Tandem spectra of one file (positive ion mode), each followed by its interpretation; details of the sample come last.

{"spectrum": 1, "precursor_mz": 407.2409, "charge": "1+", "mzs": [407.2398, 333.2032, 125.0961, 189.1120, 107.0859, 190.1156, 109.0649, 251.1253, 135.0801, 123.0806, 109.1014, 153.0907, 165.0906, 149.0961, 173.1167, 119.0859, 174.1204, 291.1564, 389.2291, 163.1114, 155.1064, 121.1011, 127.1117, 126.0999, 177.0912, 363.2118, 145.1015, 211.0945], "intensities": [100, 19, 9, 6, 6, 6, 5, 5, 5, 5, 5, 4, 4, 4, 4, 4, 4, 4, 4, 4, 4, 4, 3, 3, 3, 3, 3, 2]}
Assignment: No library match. No formula scored well. Low-mass fragments fit 155.1064 C9H15O2+, 149.0961 C10H13O+, 145.1015 C11H13+, 127.1117 C8H15O+, 125.0961 C8H13O+, 123.0806 C8H11O+, 119.0859 C9H11+, 109.1014 C8H13+, 109.0649 C7H9O+, 107.0859 C8H11+. Elutes at 4.0 min.

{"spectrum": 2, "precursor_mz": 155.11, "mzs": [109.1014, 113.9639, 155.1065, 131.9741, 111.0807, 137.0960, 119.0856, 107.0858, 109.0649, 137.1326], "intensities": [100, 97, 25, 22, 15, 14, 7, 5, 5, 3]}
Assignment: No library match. No formula scored well. Elutes at 4.0 min.

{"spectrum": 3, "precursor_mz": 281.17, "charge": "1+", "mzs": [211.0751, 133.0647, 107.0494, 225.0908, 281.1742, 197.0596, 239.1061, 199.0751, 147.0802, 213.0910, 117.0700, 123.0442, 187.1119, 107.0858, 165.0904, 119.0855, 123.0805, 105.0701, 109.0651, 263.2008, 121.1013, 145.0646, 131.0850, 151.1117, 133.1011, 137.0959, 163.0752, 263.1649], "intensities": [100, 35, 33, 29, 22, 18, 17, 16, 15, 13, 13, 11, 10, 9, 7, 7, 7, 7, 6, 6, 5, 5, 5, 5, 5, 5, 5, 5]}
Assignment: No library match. No formula scored well. Low-mass fragments fit 151.1117 C10H15O+, 133.1011 C10H13+, 123.0805 C8H11O+, 119.0855 C9H11+, 117.0700 C9H9+, 109.0651 C7H9O+, 107.0858 C8H11+, 107.0494 C7H7O+, 105.0701 C8H9+. Elutes at 4.0 min.

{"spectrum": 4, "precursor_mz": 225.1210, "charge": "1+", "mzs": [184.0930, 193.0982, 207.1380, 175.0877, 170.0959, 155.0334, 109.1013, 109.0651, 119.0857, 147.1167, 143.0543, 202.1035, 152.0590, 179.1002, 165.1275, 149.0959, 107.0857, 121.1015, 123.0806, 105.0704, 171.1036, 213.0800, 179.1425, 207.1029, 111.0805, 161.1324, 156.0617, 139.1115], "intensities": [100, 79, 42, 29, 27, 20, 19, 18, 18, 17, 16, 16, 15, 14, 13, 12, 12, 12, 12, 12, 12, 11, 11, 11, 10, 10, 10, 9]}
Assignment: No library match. No formula scored well. Low-mass fragments fit 111.0805 C7H11O+. Elutes at 4.1 min.

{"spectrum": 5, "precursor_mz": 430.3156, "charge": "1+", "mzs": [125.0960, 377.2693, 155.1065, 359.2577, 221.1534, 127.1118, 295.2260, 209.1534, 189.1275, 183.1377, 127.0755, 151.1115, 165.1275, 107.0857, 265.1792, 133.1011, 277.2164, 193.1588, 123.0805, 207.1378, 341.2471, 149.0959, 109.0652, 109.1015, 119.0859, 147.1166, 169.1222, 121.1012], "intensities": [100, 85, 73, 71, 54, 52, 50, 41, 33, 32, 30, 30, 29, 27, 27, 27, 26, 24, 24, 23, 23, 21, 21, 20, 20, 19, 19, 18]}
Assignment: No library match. No formula scored well. Low-mass fragments fit 169.1222 C10H17O2+, 165.1275 C11H17O+, 155.1065 C9H15O2+, 151.1115 C10H15O+, 149.0959 C10H13O+, 147.1166 C11H15+, 133.1011 C10H13+, 127.1118 C8H15O+, 127.0755 C7H11O2+, 125.0960 C8H13O+, 123.0805 C8H11O+, 119.0859 C9H11+, 109.1015 C8H13+, 109.0652 C7H9O+, 107.0857 C8H11+. Elutes at 4.1 min.

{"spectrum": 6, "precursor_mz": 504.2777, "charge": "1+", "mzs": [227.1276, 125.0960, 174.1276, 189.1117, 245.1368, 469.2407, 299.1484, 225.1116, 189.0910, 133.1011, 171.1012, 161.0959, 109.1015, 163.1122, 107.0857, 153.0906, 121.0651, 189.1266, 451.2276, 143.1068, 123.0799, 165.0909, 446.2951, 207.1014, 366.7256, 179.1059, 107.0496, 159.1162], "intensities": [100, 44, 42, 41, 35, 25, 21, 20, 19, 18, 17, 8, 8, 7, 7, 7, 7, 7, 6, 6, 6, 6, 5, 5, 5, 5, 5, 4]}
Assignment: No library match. No formula scored well. Low-mass fragments fit 174.1276 C12H16N+, 163.1122 C11H15O+, 143.1068 C8H15O2+, 133.1011 C10H13+, 125.0960 C8H13O+, 121.0651 C8H9O+, 109.1015 C8H13+, 107.0857 C8H11+. Elutes at 4.1 min.

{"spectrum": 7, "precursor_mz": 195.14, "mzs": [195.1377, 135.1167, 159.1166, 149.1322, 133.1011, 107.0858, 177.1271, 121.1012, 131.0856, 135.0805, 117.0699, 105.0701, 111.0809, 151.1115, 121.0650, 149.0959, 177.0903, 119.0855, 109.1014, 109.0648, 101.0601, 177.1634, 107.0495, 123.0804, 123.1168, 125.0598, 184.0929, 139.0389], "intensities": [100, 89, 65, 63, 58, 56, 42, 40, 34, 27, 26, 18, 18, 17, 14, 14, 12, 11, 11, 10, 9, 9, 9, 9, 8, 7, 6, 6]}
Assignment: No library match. No formula scored well. Low-mass fragments fit 125.0598 C7H9O2+, 121.0650 C8H9O+, 111.0809 C7H11O+, 109.1014 C8H13+, 107.0858 C8H11+, 107.0495 C7H7O+, 105.0701 C8H9+, 101.0601 C5H9O2+. Elutes at 4.1 min.

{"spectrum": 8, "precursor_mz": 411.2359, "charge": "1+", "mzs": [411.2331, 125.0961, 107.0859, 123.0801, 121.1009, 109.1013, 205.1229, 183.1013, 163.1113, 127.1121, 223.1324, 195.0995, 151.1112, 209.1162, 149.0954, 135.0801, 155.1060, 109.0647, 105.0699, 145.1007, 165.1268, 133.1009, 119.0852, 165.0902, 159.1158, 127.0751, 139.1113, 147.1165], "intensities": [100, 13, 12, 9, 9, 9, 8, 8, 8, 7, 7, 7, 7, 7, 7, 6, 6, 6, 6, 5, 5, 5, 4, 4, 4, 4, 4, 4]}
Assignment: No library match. No formula scored well. Low-mass fragments fit 147.1165 C11H15+, 145.1007 C11H13+, 133.1009 C10H13+, 127.1121 C8H15O+, 125.0961 C8H13O+, 119.0852 C9H11+, 109.1013 C8H13+, 109.0647 C7H9O+, 107.0859 C8H11+, 105.0699 C8H9+. Elutes at 4.1 min.

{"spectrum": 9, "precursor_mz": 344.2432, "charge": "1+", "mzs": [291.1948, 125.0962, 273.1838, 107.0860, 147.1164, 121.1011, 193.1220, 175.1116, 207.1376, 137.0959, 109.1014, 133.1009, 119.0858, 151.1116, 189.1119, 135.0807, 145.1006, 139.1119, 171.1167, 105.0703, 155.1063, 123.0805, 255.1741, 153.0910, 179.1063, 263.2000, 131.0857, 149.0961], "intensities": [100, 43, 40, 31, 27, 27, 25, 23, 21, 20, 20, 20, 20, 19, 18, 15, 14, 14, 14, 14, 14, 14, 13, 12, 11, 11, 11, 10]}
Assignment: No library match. No formula scored well. Low-mass fragments fit 151.1116 C10H15O+, 139.1119 C9H15O+, 137.0959 C9H13O+, 135.0807 C9H11O+, 133.1009 C10H13+, 131.0857 C10H11+, 125.0962 C8H13O+, 123.0805 C8H11O+, 119.0858 C9H11+, 109.1014 C8H13+, 107.0860 C8H11+, 105.0703 C8H9+. Elutes at 4.1 min.

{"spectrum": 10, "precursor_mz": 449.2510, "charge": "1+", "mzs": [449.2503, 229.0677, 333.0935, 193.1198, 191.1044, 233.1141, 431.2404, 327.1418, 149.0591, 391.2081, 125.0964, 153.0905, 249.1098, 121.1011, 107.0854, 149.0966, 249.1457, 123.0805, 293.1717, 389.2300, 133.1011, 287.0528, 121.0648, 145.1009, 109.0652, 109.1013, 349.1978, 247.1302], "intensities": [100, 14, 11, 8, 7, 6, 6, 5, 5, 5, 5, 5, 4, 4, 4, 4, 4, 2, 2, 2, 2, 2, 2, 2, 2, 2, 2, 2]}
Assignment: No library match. No formula scored well. Low-mass fragments fit 149.0966 C10H13O+, 145.1009 C11H13+, 133.1011 C10H13+, 125.0964 C8H13O+, 123.0805 C8H11O+, 121.0648 C8H9O+, 109.1013 C8H13+, 109.0652 C7H9O+, 107.0854 C8H11+. Elutes at 4.1 min.

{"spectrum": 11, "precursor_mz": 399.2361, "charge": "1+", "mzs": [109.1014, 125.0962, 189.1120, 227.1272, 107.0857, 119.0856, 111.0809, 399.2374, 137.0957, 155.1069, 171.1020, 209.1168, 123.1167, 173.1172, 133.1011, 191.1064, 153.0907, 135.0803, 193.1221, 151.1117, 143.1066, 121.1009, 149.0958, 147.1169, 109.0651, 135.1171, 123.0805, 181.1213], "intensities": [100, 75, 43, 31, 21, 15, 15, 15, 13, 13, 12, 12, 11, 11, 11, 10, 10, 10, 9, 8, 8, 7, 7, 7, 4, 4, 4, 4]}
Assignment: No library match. No formula scored well. Low-mass fragments fit 173.1172 C9H17O3+, 171.1020 C9H15O3+, 155.1069 C9H15O2+, 151.1117 C10H15O+, 149.0958 C10H13O+, 147.1169 C11H15+, 143.1066 C8H15O2+, 135.0803 C9H11O+, 133.1011 C10H13+, 125.0962 C8H13O+, 123.1167 C9H15+, 119.0856 C9H11+, 111.0809 C7H11O+, 109.1014 C8H13+, 107.0857 C8H11+. Elutes at 4.1 min.

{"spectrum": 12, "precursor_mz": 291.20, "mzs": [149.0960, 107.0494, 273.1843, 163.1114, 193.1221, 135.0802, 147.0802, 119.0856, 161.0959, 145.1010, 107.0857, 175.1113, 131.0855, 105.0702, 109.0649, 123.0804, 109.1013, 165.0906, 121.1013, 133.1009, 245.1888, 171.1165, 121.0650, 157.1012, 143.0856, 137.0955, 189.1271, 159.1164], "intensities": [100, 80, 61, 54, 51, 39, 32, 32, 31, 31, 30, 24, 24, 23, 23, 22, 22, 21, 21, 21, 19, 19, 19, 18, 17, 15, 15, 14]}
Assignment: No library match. No formula scored well. Elutes at 4.1 min.

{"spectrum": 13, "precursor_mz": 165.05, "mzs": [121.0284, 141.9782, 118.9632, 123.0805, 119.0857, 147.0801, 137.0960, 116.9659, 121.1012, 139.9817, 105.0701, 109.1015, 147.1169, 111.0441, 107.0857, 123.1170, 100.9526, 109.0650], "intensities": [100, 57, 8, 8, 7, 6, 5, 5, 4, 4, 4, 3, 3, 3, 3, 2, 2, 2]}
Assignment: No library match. No formula scored well. Elutes at 4.1 min.

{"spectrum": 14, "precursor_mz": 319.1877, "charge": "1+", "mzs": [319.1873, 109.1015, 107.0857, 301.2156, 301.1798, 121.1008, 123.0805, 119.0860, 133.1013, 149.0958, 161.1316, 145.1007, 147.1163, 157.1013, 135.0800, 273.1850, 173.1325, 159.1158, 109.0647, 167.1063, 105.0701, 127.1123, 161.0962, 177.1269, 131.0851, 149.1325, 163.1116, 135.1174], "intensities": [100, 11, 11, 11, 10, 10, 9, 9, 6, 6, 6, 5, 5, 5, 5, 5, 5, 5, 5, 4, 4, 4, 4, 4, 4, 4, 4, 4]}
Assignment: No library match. No formula scored well. Low-mass fragments fit 163.1116 C11H15O+, 161.1316 C12H17+, 149.1325 C11H17+, 149.0958 C10H13O+, 147.1163 C11H15+, 135.1174 C10H15+, 133.1013 C10H13+, 127.1123 C8H15O+, 123.0805 C8H11O+, 119.0860 C9H11+, 109.1015 C8H13+, 109.0647 C7H9O+, 107.0857 C8H11+, 105.0701 C8H9+. Elutes at 4.1 min.

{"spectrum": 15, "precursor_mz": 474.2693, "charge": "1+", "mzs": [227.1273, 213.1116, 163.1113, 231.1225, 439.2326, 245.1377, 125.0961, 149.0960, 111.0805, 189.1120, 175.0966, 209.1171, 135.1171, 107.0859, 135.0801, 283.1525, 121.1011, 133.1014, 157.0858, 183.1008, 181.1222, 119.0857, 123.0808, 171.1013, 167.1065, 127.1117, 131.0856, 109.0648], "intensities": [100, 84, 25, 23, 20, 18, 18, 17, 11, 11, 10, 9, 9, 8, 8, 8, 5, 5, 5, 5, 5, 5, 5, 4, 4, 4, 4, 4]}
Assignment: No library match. No formula scored well. Low-mass fragments fit 157.0858 C8H13O3+, 149.0960 C10H13O+, 135.1171 C10H15+, 133.1014 C10H13+, 125.0961 C8H13O+, 111.0805 C7H11O+, 107.0859 C8H11+. Elutes at 4.1 min.

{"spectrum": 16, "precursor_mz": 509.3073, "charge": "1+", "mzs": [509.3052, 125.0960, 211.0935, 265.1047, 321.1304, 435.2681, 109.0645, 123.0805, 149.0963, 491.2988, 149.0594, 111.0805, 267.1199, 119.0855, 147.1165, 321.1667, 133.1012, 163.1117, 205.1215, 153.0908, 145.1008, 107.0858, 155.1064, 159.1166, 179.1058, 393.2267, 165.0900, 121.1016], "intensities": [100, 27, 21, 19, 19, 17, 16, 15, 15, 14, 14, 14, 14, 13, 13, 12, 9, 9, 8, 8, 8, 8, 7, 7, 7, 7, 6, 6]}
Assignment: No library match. No formula scored well. Low-mass fragments fit 163.1117 C11H15O+, 159.1166 C12H15+, 155.1064 C9H15O2+, 149.0963 C10H13O+, 147.1165 C11H15+, 145.1008 C11H13+, 133.1012 C10H13+, 125.0960 C8H13O+, 123.0805 C8H11O+, 119.0855 C9H11+, 111.0805 C7H11O+, 109.0645 C7H9O+, 107.0858 C8H11+. Elutes at 4.1 min.

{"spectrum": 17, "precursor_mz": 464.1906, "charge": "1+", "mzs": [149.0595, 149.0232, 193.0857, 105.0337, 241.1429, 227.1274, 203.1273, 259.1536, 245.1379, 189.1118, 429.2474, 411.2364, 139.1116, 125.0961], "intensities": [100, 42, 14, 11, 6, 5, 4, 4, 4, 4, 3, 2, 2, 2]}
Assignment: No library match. No formula scored well. Elutes at 4.1 min.

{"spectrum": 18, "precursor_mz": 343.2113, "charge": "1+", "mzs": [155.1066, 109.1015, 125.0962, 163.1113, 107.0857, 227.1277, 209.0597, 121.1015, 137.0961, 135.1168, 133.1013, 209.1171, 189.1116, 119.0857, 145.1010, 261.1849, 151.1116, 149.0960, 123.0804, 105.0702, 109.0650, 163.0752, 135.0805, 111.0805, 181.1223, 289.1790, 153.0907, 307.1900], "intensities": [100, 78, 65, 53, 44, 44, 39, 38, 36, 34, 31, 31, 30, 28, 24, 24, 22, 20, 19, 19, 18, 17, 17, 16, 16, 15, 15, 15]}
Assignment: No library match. No formula scored well. Low-mass fragments fit 155.1066 C9H15O2+, 151.1116 C10H15O+, 149.0960 C10H13O+, 137.0961 C9H13O+, 135.1168 C10H15+, 135.0805 C9H11O+, 133.1013 C10H13+, 125.0962 C8H13O+, 123.0804 C8H11O+, 119.0857 C9H11+, 111.0805 C7H11O+, 109.1015 C8H13+, 109.0650 C7H9O+, 107.0857 C8H11+, 105.0702 C8H9+. Elutes at 4.1 min.

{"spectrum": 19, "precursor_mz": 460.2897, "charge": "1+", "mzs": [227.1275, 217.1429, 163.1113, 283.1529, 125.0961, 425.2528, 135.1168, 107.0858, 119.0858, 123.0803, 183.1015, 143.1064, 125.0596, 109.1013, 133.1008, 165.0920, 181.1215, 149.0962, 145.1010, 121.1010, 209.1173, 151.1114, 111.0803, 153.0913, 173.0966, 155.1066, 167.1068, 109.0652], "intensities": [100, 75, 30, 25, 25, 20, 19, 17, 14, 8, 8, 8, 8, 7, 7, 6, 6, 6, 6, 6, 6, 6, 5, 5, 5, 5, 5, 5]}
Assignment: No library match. No formula scored well. Low-mass fragments fit 155.1066 C9H15O2+, 153.0913 C9H13O2+, 149.0962 C10H13O+, 145.1010 C11H13+, 143.1064 C8H15O2+, 135.1168 C10H15+, 133.1008 C10H13+, 125.0961 C8H13O+, 125.0596 C7H9O2+, 123.0803 C8H11O+, 119.0858 C9H11+, 111.0803 C7H11O+, 109.1013 C8H13+, 109.0652 C7H9O+, 107.0858 C8H11+. Elutes at 4.1 min.

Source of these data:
Organisms in the study include: Homo sapiens, Felis catus
Mass spectrometer: qExactive
Preparation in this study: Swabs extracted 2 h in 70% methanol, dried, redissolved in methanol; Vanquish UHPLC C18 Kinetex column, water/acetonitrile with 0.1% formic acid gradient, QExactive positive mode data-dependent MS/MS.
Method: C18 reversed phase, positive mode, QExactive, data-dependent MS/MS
Extract: 70% methanol swab extract
Dataset: Fermentation Festival Samples GNPS
Keywords: Fermentation
MassIVE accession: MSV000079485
